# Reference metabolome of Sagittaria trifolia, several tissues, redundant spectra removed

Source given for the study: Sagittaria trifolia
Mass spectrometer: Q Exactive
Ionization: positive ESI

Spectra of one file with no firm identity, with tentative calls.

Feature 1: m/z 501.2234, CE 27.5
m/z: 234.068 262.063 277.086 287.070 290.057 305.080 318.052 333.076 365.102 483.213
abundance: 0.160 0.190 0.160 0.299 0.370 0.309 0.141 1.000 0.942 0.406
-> Precursor loses H2O to 483.213.

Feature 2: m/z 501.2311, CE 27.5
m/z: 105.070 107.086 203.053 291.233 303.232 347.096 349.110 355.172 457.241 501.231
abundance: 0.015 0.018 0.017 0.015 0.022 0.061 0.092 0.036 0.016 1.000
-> Precursor loses CO2 to 457.241. Low-mass fragments fit 107.086 C8H11+, 105.070 C8H9+.

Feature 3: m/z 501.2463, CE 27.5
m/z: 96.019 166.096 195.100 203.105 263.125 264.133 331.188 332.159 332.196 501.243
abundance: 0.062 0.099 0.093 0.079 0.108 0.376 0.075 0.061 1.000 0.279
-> Tentative composition C26H38NaO8+.
Assigned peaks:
- 195.100 = C9H16NaO3+
- 203.105 = C11H16NaO2+
- 263.125 = C13H20NaO4+
- 331.188 = C18H28NaO4+
- 332.196 = C18H29NaO4+•
- 501.243 = C26H38NaO8+ (precursor)

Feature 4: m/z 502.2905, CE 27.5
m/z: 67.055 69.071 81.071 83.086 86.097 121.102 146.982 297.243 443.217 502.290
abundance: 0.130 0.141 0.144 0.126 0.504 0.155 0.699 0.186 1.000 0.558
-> A weak lead: LPC 15:1, C23H46NO7P, [M+Na]+.
Assigned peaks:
- 67.055 = C5H7+
- 69.071 = C5H9+
- 81.071 = C6H9+
- 83.086 = C6H11+
- 86.097 = C5H12N+
- 121.102 = C9H13+
- 146.982 = C2H5NaO4P+
- 297.243 = C18H33O3+
- 443.217 = C20H37NaO7P+ loss of C3H9N
- 502.290 = C23H46NNaO7P+ (precursor)

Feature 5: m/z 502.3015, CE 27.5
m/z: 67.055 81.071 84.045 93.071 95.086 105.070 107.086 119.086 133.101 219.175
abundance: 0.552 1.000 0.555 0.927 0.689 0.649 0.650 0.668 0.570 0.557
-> Low-mass fragments fit 133.101 C10H13+, 119.086 C9H11+, 107.086 C8H11+, 105.070 C8H9+.

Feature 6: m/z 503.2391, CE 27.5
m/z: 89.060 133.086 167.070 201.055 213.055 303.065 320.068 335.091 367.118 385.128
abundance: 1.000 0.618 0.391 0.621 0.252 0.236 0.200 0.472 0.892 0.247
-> Formula candidates: C29H36NaO6+, score 0.08. Low-mass fragments fit 133.086 C6H13O3+, 89.060 C4H9O2+. Possible markers: 133.086 (polyethylene glycol unit), 89.060 (polyethylene glycol unit).

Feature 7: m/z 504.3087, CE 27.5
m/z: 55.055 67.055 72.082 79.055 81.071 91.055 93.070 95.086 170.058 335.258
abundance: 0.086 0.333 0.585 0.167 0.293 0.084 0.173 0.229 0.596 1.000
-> Tentatively CCC=CCC=CCC=CCCCCCCCC(=O)OCC(O)COP(=O)(O)OCCN(C)C or a related isomer (C25H46NO7P, [M+H]+). Likely class: Glycerophospholipids.
Assigned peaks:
- 55.055 = C4H7+
- 67.055 = C5H7+
- 72.082 = C4H10N+
- 79.055 = C6H7+
- 81.071 = C6H9+
- 91.055 = C7H7+
- 93.070 = C7H9+
- 95.086 = C7H11+
- 170.058 = C4H13NO4P+
- 335.258 = C21H35O3+
Chance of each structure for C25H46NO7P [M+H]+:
- CCC=CCC=CCC=CCCCCCCCC(=O)OCC(O)COP(=O)(O)OCCN(C)C 0.32
- CCC=CCC=CCC=CCCCCCCCC(=O)OC(CO)COP(=O)(O)OCCN(C)C (in silico) 0.04
- something else 0.64

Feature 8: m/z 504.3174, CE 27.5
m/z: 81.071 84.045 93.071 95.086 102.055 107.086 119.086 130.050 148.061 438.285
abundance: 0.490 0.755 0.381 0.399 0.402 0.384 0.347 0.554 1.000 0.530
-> Tentative composition C25H46NO9+.
Assigned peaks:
- 81.071 = C6H9+
- 84.045 = C4H6NO+
- 93.071 = C7H9+
- 95.086 = C7H11+
- 102.055 = C4H8NO2+
- 107.086 = C8H11+
- 119.086 = C9H11+
- 130.050 = C5H8NO3+
- 148.061 = C5H10NO4+
- 438.285 = C24H40NO6+ loss of CH6O3

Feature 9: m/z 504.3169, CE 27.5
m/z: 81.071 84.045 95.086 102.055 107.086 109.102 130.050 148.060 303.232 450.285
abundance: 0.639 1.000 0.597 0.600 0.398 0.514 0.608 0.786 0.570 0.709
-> Tentative composition C25H46NO9+.
Assigned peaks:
- 81.071 = C6H9+
- 84.045 = C4H6NO+
- 95.086 = C7H11+
- 102.055 = C4H8NO2+
- 107.086 = C8H11+
- 109.102 = C8H13+
- 130.050 = C5H8NO3+
- 148.060 = C5H10NO4+
- 450.285 = C25H40NO6+ loss of 3 H2O

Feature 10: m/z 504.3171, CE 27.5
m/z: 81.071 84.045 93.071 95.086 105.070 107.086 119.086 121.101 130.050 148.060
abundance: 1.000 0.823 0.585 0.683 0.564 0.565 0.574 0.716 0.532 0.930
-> Tentative composition C25H46NO9+.
Assigned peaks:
- 81.071 = C6H9+
- 84.045 = C4H6NO+
- 93.071 = C7H9+
- 95.086 = C7H11+
- 105.070 = C8H9+
- 107.086 = C8H11+
- 119.086 = C9H11+
- 121.101 = C9H13+
- 130.050 = C5H8NO3+
- 148.060 = C5H10NO4+

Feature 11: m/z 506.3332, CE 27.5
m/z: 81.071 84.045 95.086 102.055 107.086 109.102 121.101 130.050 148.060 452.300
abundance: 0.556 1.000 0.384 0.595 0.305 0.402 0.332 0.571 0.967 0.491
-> Likely formula C25H47NO9 ([M+H]+, ion C25H48NO9+).
Assigned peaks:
- 81.071 = C6H9+
- 84.045 = C4H6NO+
- 95.086 = C7H11+
- 102.055 = C4H8NO2+
- 107.086 = C8H11+
- 109.102 = C8H13+
- 121.101 = C9H13+
- 130.050 = C5H8NO3+
- 148.060 = C5H10NO4+
- 452.300 = C25H42NO6+ loss of 3 H2O

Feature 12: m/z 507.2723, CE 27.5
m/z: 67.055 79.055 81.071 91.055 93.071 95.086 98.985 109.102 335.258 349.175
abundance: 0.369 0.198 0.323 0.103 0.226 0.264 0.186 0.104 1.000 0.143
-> Likely the lipid LPG 18:3 (C24H43O9P, [M+H]+).
Assigned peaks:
- 67.055 = C5H7+
- 79.055 = C6H7+
- 81.071 = C6H9+
- 91.055 = C7H7+
- 93.071 = C7H9+
- 95.086 = C7H11+
- 98.985 = H4O4P+
- 109.102 = C8H13+
- 335.258 = C21H35O3+

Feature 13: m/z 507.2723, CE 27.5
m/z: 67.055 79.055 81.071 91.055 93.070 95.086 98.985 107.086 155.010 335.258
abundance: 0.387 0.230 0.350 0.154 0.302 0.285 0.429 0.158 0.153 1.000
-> Likely the lipid LPG 18:3 (C24H43O9P, [M+H]+).
Assigned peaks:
- 67.055 = C5H7+
- 79.055 = C6H7+
- 81.071 = C6H9+
- 91.055 = C7H7+
- 93.070 = C7H9+
- 95.086 = C7H11+
- 98.985 = H4O4P+
- 107.086 = C8H11+
- 155.010 = C3H8O5P+
- 335.258 = C21H35O3+

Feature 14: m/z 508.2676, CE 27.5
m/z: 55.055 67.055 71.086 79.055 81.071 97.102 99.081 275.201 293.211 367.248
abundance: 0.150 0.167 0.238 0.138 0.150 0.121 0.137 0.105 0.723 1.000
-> Formula candidates: C23H43NO9P+, score 0.23. Precursor loses C2H8NO4P to 367.248. Low-mass fragments fit 99.081 C6H11O+, 97.102 C7H13+.

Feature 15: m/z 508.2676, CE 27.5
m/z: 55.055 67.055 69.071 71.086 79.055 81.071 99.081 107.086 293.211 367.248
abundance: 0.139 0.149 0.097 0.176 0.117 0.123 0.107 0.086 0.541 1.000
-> Formula candidates: C23H43NO9P+, score 0.78. Top candidate: [M+H]+ of C23H42NO9P. Assuming C23H43NO9P+: fragment formulas: 367.248 C21H35O5+, 293.211 C18H29O3+, 107.086 C8H11+, 99.081 C6H11O+, 81.071 C6H9+, 79.055 C6H7+, 71.086 C5H11+, 69.071 C5H9+, 67.055 C5H7+, 55.055 C4H7+. Precursor loses C2H8NO4P to 367.248.

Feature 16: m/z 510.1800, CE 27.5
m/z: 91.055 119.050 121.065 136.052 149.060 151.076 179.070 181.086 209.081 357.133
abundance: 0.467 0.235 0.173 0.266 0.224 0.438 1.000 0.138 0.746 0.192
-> Formula candidates: C24H32NO9S+, score 0.48; C18H33NNaO14+, score 0.14. Low-mass fragments fit 121.065 C8H9O+, 91.055 C7H7+. Possible markers: 91.055 (benzyl or tropylium).

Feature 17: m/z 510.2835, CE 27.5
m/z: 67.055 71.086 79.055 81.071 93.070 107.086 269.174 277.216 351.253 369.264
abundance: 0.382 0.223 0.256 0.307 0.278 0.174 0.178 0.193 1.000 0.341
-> Precursor loses C2H8NO4P to 369.264. Low-mass fragments fit 93.070 C7H9+.

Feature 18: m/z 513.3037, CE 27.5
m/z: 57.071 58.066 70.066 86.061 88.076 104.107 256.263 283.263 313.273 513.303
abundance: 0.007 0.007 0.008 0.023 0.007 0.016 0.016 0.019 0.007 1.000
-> Low-mass fragments fit 104.107 C5H14NO+, 88.076 C4H10NO+, 86.061 C4H8NO+. Possible markers: 104.107 (choline).

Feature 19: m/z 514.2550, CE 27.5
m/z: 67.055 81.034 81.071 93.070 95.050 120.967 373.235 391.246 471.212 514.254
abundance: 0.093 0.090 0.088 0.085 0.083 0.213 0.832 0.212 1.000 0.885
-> A weak lead: LPE 18:3;O, C23H42NO8P, [M+Na]+.
Assigned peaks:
- 67.055 = C5H7+
- 81.034 = C5H5O+
- 81.071 = C6H9+
- 93.070 = C7H9+
- 95.050 = C6H7O+
- 373.235 = C21H34NaO4+
- 391.246 = C21H36NaO5+
- 471.212 = C21H37NaO8P+ loss of C2H5N
- 514.254 = C23H42NNaO8P+ (precursor)

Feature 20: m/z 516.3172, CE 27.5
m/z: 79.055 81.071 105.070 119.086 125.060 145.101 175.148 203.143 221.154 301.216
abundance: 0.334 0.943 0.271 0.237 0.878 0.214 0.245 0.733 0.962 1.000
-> Likely formula C26H42O9 ([M+NH4]+, ion C26H46NO9+).
Assigned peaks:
- 79.055 = C6H7+
- 81.071 = C6H9+
- 105.070 = C8H9+
- 119.086 = C9H11+
- 125.060 = C7H9O2+
- 145.101 = C11H13+
- 175.148 = C13H19+
- 203.143 = C14H19O+
- 221.154 = C14H21O2+

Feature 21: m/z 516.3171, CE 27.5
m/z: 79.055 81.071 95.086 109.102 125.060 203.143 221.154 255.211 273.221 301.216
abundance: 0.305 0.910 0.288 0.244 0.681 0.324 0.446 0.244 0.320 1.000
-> Likely formula C26H42O9 ([M+NH4]+, ion C26H46NO9+).
Assigned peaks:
- 79.055 = C6H7+
- 81.071 = C6H9+
- 95.086 = C7H11+
- 109.102 = C8H13+
- 125.060 = C7H9O2+
- 203.143 = C14H19O+
- 221.154 = C14H21O2+
- 255.211 = C19H27+
- 273.221 = C19H29O+

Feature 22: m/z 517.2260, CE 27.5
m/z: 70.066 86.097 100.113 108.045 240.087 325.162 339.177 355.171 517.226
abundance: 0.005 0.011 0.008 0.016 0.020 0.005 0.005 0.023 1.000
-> Low-mass fragments fit 108.045 C6H6NO+, 100.113 C6H14N+, 86.097 C5H12N+. Possible markers: 86.097 (leucine or isoleucine immonium).

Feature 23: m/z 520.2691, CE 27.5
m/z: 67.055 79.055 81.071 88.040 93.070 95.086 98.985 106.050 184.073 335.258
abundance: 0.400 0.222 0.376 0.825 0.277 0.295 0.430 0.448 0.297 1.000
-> Likely the lipid LPS 18:3 (C24H42NO9P, [M+H]+).
Assigned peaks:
- 67.055 = C5H7+
- 79.055 = C6H7+
- 81.071 = C6H9+
- 88.040 = C3H6NO2+
- 93.070 = C7H9+
- 95.086 = C7H11+
- 98.985 = H4O4P+
- 106.050 = C3H8NO3+
- 184.073 = C5H15NO4P+
- 335.258 = C21H35O3+

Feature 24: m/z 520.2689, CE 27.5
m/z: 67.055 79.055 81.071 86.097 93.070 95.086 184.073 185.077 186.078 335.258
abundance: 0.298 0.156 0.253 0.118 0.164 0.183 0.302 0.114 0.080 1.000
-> A weak lead: LPS 18:3, C24H42NO9P, [M+H]+.
Assigned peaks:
- 67.055 = C5H7+
- 79.055 = C6H7+
- 81.071 = C6H9+
- 86.097 = C5H12N+
- 93.070 = C7H9+
- 95.086 = C7H11+
- 184.073 = C5H15NO4P+
- 335.258 = C21H35O3+

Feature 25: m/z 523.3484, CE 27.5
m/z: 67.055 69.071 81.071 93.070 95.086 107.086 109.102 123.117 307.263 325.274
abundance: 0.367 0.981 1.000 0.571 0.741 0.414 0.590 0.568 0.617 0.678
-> Low-mass fragments fit 123.117 C9H15+, 109.102 C8H13+, 107.086 C8H11+, 95.086 C7H11+, 93.070 C7H9+.

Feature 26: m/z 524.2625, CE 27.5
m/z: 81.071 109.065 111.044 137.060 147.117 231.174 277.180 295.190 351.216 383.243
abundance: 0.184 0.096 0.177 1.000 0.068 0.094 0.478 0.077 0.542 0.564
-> Formula candidates: C23H43NO10P+, score 0.31. Precursor loses C2H8NO4P to 383.243. Low-mass fragments fit 147.117 C11H15+, 111.044 C6H7O2+, 109.065 C7H9O+.

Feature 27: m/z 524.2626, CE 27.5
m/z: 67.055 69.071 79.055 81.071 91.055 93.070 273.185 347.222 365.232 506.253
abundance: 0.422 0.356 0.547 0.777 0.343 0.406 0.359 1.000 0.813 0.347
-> Precursor loses H2O to 506.253. Low-mass fragments fit 93.070 C7H9+, 91.055 C7H7+, 79.055 C6H7+. Possible markers: 91.055 (benzyl or tropylium).

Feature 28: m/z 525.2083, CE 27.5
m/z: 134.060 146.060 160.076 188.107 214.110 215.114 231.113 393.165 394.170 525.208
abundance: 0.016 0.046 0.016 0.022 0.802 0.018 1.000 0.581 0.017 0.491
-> Tentative composition C24H33N2O11+.
Assigned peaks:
- 146.060 = C9H8NO+
- 214.110 = C13H14N2O+•
- 231.113 = C13H15N2O2+
- 393.165 = C19H25N2O7+
- 525.208 = C24H33N2O11+ (precursor)

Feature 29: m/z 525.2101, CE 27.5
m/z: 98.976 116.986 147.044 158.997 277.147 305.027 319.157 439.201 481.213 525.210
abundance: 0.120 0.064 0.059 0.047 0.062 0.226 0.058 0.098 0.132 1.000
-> Unassigned.

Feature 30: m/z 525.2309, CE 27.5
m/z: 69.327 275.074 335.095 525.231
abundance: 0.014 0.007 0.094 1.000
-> Likely formula C24H38O11 ([M+Na]+, ion C24H38NaO11+).
Assigned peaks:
- 275.074 = C9H16NaO8+
- 335.095 = C11H20NaO10+
- 525.231 = C24H38NaO11+ (precursor)
Chance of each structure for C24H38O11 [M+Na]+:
- CC1=C(C=CC(C)OC2OC(COC3OCC(O)C(O)C3O)C(O)C(O)C2O)C(C)(C)CC(=O)C1 0.13
- something else 0.87

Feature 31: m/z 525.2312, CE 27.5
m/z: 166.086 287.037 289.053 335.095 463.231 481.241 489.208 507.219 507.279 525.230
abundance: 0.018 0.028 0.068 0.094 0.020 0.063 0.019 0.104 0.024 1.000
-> Tentative composition C24H38NaO11+.
Assigned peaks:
- 287.037 = C9H12NaO9+
- 289.053 = C9H14NaO9+
- 335.095 = C11H20NaO10+
- 463.231 = C23H36NaO8+ loss of CH2O3
- 481.241 = C23H38NaO9+ loss of CO2
- 525.230 = C24H38NaO11+ (precursor)

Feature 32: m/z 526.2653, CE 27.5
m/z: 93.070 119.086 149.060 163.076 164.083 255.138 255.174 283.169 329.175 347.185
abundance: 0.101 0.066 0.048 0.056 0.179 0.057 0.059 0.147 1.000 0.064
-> Likely formula C26H36O10 ([M+NH4]+, ion C26H40NO10+).
Assigned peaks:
- 93.070 = C7H9+
- 119.086 = C9H11+
- 149.060 = C9H9O2+
- 163.076 = C10H11O2+
- 164.083 = C10H12O2+•
- 255.138 = C17H19O2+
- 255.174 = C18H23O+
- 283.169 = C19H23O2+
- 329.175 = C20H25O4+
- 347.185 = C20H27O5+

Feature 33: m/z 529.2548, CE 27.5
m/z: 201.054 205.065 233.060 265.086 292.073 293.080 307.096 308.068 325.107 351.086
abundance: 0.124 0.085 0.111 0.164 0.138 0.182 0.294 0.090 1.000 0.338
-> Tentative composition C28H37N2O8+.
Assigned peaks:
- 201.054 = C12H9O3+
- 205.065 = C15H9O+
- 233.060 = C16H9O2+
- 265.086 = C17H13O3+
- 292.073 = C18H12O4+•
- 293.080 = C18H13O4+
- 307.096 = C19H15O4+
- 325.107 = C19H17O5+

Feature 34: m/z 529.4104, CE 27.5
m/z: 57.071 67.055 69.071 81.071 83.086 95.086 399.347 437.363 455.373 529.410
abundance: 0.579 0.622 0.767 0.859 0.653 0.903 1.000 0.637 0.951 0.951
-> Tentative composition C30H57O7+.
Assigned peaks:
- 57.071 = C4H9+
- 67.055 = C5H7+
- 69.071 = C5H9+
- 81.071 = C6H9+
- 83.086 = C6H11+
- 95.086 = C7H11+
- 399.347 = C24H47O4+
- 437.363 = C27H49O4+ loss of C3H8O3
- 455.373 = C27H51O5+ loss of C3H6O2
- 529.410 = C30H57O7+ (precursor)
